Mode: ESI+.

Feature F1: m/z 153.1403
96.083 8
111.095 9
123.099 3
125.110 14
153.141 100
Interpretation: Ion formula probably C9H17N2+. This scan alone may not settle the call. Retention time: 12.1 min.
Fragment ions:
- 96.083 C6H10N+ loss of C3H7N
- 111.095 C6H11N2+ loss of C3H6
- 125.110 C7H13N2+ loss of C2H4
- 153.141 C9H17N2+ precursor

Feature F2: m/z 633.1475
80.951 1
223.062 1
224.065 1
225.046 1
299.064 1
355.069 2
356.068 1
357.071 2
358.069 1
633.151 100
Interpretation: Reads as siloxane background ion. Retention time: 9.0 min.

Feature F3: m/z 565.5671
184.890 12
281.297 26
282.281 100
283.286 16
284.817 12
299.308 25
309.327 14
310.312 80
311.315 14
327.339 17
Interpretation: [M+H]+ of C36H72N2O2; a weak lead is N-[2-(hexadecanoylamino)ethyl]octadecanamide, CCCCCCCCCCCCCCCCCC(=O)NCCNC(=O)CCCCCCCCCCCCCCC or something close to it. This scan alone may not settle the call. Retention time: 9.7 min.
Fragment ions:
- 281.297 C18H37N2+
- 282.281 C18H36NO+
- 299.308 C18H39N2O+
- 309.327 C20H41N2+
- 310.312 C20H40NO+
- 327.339 C20H43N2O+
Structure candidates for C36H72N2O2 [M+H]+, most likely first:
- N-[2-(hexadecanoylamino)ethyl]octadecanamide, CCCCCCCCCCCCCCCCCC(=O)NCCNC(=O)CCCCCCCCCCCCCCC: 62%
- not listed: 38%

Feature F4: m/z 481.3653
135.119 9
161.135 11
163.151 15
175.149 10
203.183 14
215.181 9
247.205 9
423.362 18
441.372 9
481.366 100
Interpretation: Ion C30H50NaO3+, likely [M+Na]+ of C30H50O3; structure open. Retention time: 7.3 min.
Fragment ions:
- 135.119 C10H15+
- 161.135 C12H17+
- 163.151 C12H19+
- 203.183 C15H23+
- 247.205 C15H28NaO+
- 481.366 C30H50NaO3+ precursor

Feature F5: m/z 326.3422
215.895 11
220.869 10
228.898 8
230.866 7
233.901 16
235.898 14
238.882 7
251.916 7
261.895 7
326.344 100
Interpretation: Ion formula C21H44NO+; adduct and structure open. This scan alone may not settle the call. Retention time: 9.6 min.

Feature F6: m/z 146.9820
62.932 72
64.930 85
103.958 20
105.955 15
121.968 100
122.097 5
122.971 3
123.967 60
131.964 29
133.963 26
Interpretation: Reads as inorganic or metal-containing ion. Retention time: 12.1 min.

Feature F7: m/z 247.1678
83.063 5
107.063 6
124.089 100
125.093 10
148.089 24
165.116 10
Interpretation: Ion formula probably C12H19N6+. Retention time: 8.8 min.
Fragment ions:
- 83.063 C4H7N2+ loss of C8H12N4
- 107.063 C6H7N2+ loss of C6H12N4
- 124.089 C6H10N3+ loss of C6H9N3
- 148.089 C8H10N3+ loss of C4H9N3
- 165.116 C8H13N4+ loss of C4H6N2

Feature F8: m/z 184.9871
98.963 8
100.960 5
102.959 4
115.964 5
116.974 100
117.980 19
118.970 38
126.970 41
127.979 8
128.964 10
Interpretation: Reads as inorganic or metal-containing ion. Retention time: 10.7 min.

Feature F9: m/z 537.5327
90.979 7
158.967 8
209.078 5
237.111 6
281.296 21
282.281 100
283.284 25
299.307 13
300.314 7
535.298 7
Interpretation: [M+H]+ of C34H68N2O2; a weak lead is N-[2-(hexadecanoylamino)ethyl]hexadecanamide, CCCCCCCCCCCCCCCC(=O)NCCNC(=O)CCCCCCCCCCCCCCC or something close to it. Class: Fatty Acyls. Retention time: 11.4 min.
Fragment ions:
- 281.296 C18H37N2+
- 282.281 C18H36NO+
- 299.307 C18H39N2O+
Structure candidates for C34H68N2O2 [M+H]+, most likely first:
- N-[2-(hexadecanoylamino)ethyl]hexadecanamide, CCCCCCCCCCCCCCCC(=O)NCCNC(=O)CCCCCCCCCCCCCCC: 65%
- not listed: 35%

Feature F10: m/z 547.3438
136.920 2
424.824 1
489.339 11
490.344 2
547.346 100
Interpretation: Ion formula probably C26H52NaO10+. This scan alone may not settle the call. Retention time: 6.6 min.

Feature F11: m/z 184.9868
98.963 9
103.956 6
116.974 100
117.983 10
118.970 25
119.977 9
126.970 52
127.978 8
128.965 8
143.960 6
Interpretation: Reads as inorganic or metal-containing ion. Retention time: 10.2 min.

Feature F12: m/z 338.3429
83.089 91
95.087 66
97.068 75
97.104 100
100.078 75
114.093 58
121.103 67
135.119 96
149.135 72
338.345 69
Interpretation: A weak lead: FA 22:1 amide, C22H43NO, [M+H]+. This scan alone may not settle the call. Retention time: 9.8 min.
Fragment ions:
- 95.087 C7H11+
- 97.068 C6H9O+
- 97.104 C7H13+
- 100.078 C5H10NO+
- 114.093 C6H12NO+
- 121.103 C9H13+
- 135.119 C10H15+
- 149.135 C11H17+ loss of C11H27NO
- 338.345 C22H44NO+ precursor

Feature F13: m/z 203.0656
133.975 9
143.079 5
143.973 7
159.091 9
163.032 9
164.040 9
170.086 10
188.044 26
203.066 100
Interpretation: Ion formula probably C11H11N2S+. This scan alone may not settle the call. Retention time: 12.0 min.
Fragment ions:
- 163.032 C8H7N2S+ loss of C3H4
- 203.066 C11H11N2S+ precursor
Structure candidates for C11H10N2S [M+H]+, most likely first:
- 1,6-dimethyl-[1,3]thiazolo[3,2-a]benzimidazole, Cc1ccc2c(c1)nc1scc(C)n12: 8%
- Cc1ccc2nc3scc(C)n3c2c1 (in silico): 3%
- not listed: 89%

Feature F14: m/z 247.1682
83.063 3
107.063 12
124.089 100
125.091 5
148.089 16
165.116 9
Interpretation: Ion formula probably C12H19N6+. Retention time: 9.4 min.
Fragment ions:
- 107.063 C6H7N2+ loss of C6H12N4
- 124.089 C6H10N3+ loss of C6H9N3
- 148.089 C8H10N3+ loss of C4H9N3
- 165.116 C8H13N4+ loss of C4H6N2

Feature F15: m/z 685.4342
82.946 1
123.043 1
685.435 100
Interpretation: Ion formula C42H63NaO4P+; adduct and structure open. Another ion of the same compound would help confirm this. Retention time: 11.2 min.

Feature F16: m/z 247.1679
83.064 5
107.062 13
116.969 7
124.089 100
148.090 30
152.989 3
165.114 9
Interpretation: Ion formula probably C12H19N6+. This scan alone may not settle the call. Retention time: 8.3 min.
Fragment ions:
- 107.062 C6H7N2+ loss of C6H12N4
- 124.089 C6H10N3+ loss of C6H9N3
- 148.090 C8H10N3+ loss of C4H9N3
- 165.114 C8H13N4+ loss of C4H6N2

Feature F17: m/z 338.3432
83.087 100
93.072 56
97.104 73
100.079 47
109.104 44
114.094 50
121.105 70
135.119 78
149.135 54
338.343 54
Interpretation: A weak lead: FA 22:1 amide, C22H43NO, [M+H]+. Retention time: 10.2 min.
Fragment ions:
- 83.087 C6H11+
- 93.072 C7H9+
- 97.104 C7H13+
- 100.079 C5H10NO+
- 109.104 C8H13+
- 114.094 C6H12NO+
- 135.119 C10H15+
- 149.135 C11H17+ loss of C11H27NO
- 338.343 C22H44NO+ precursor

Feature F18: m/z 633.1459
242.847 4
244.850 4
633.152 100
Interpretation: Ion formula probably C27H30NaO16+. This scan alone may not settle the call. Retention time: 9.0 min.

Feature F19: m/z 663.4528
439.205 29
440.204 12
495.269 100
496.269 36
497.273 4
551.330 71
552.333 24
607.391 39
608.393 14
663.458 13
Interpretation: [M+H]+ of C42H63O4P, probably Tris(2,4-di-tert-butylphenyl)phosphate, CC(C)(C)c1ccc(OP(=O)(Oc2ccc(C(C)(C)C)cc2C(C)(C)C)Oc2ccc(C(C)(C)C)cc2C(C)(C)C)c(C(C)(C)C)c1. Class: Organic phosphoric acids and derivatives. Retention time: 11.2 min.
Fragment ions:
- 439.205 C26H32O4P+
- 495.269 C30H40O4P+ loss of C12H24
- 551.330 C34H48O4P+ loss of C8H16
- 663.458 C42H64O4P+ precursor
Structure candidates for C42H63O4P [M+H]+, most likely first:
- Tris(2,4-di-tert-butylphenyl)phosphate, CC(C)(C)c1ccc(OP(=O)(Oc2ccc(C(C)(C)C)cc2C(C)(C)C)Oc2ccc(C(C)(C)C)cc2C(C)(C)C)c(C(C)(C)C)c1: 84%
- not listed: 16%

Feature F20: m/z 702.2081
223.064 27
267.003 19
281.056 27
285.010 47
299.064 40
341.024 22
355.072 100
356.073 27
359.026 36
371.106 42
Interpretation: Reads as siloxane background ion. Retention time: 9.5 min.

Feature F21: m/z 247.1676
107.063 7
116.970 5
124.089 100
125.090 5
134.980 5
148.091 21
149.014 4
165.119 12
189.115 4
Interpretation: Ion formula probably C16H23O2+. Retention time: 7.8 min.

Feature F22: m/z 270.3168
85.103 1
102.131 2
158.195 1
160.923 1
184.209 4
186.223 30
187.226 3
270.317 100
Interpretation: Ion formula probably C18H40N+. This scan alone may not settle the call. Retention time: 6.1 min.
Fragment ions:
- 85.103 C6H13+ loss of C12H27N
- 184.209 C12H26N+ loss of C6H14
- 186.223 C12H28N+ loss of C6H12
- 270.317 C18H40N+ precursor

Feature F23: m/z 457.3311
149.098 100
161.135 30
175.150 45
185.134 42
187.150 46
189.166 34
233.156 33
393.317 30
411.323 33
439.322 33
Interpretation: Ion formula probably C29H45O4+. This scan alone may not settle the call. Retention time: 6.3 min.
Fragment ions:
- 149.098 C10H13O+
- 161.135 C12H17+
- 175.150 C13H19+
- 185.134 C14H17+
- 187.150 C14H19+
- 189.166 C14H21+
- 233.156 C15H21O2+
- 393.317 C28H41O+ loss of CH2O2 + H2O
- 439.322 C29H43O3+ loss of H2O
Structure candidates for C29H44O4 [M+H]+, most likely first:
- 30-Norhederagenin, C=C1CCC2(C(=O)O)CCC3(C)C(=CCC4C5(C)CCC(O)C(C)(CO)C5CCC43C)C2C1: 10%
- not listed: 90%

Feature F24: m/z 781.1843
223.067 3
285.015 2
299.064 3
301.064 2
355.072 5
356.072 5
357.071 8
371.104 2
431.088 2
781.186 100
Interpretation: Reads as siloxane background ion. This scan alone may not settle the call. Retention time: 10.0 min.

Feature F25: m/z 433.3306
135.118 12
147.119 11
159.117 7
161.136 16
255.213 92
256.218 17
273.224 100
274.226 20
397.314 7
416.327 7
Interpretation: [M+H]+ of C27H44O4; a weak lead is Barbourgenin, CC1C2C(CC3C4CCC5CC(O)CCC5(C)C4CCC32C)OC12CCC(CO)CO2 or something close to it. Retention time: 7.0 min.
Fragment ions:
- 135.118 C10H15+
- 147.119 C11H15+
- 159.117 C12H15+
- 161.136 C12H17+
- 255.213 C19H27+ loss of C8H18O4
- 273.224 C19H29O+ loss of C8H16O3
- 397.314 C27H41O2+ loss of 2 H2O

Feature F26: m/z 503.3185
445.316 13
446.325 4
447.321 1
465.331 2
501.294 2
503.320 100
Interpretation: Ion formula probably C24H48NaO9+. Retention time: 6.6 min.
Fragment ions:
- 445.316 C22H46NaO7+ loss of C2H2O2
- 503.320 C24H48NaO9+ precursor
Structure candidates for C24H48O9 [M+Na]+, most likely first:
- CCCCCCCCCCOCCOCCOCCOCCOCCOCCOCC(=O)O: 43%
- not listed: 57%

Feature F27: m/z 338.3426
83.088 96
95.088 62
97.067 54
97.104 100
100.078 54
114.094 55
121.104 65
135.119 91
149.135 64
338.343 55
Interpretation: Ion formula probably C22H44NO+. This scan alone may not settle the call. Retention time: 9.2 min.
Fragment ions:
- 83.088 C6H11+
- 95.088 C7H11+
- 97.067 C6H9O+
- 97.104 C7H13+
- 100.078 C5H10NO+
- 114.094 C6H12NO+
- 121.104 C9H13+
- 135.119 C10H15+
- 149.135 C11H17+ loss of C11H27NO
- 338.343 C22H44NO+ precursor

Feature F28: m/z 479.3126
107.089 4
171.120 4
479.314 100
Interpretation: Ion C29H44NaO4+, likely [M+Na]+ of C29H44O4; structure open. Another ion of the same compound would help confirm this. Retention time: 6.3 min.
Fragment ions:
- 107.089 C8H11+
- 171.120 C13H15+
- 479.314 C29H44NaO4+ precursor

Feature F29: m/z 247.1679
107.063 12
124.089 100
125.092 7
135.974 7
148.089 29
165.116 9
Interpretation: Ion formula probably C12H19N6+. Retention time: 10.9 min.
Fragment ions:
- 107.063 C6H7N2+ loss of C6H12N4
- 124.089 C6H10N3+ loss of C6H9N3
- 148.089 C8H10N3+ loss of C4H9N3
- 165.116 C8H13N4+ loss of C4H6N2

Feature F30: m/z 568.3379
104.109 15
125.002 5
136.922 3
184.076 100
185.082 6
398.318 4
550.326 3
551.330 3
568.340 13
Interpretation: A weak lead: LPC 22:6, C30H50NO7P, [M+H]+. Retention time: 6.3 min.
Fragment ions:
- 104.109 C5H14NO+
- 125.002 C2H6O4P+
- 185.082 C9H13O4+
- 568.340 C30H51NO7P+ precursor

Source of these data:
Organism: Mus musculus
MS platform: maXis
Preparation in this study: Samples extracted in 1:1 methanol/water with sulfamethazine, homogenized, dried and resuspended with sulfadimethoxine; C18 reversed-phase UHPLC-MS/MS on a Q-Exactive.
Study design: Tyrosine hydroxylase (TH)-expressing gut-associated neurons in mice were chemogenetically activated with an excitatory DREADD and C21, compared with control virus mice. Fecal samples were collected before and during treatment, and cecal contents at the end, for untargeted metabolomics.
Sample metadata: genotype: TH-Cre; material: feces; time: day 1 of C21; treatment: activating DREADD virus with C21
Keywords: mouse, enteric nervous system
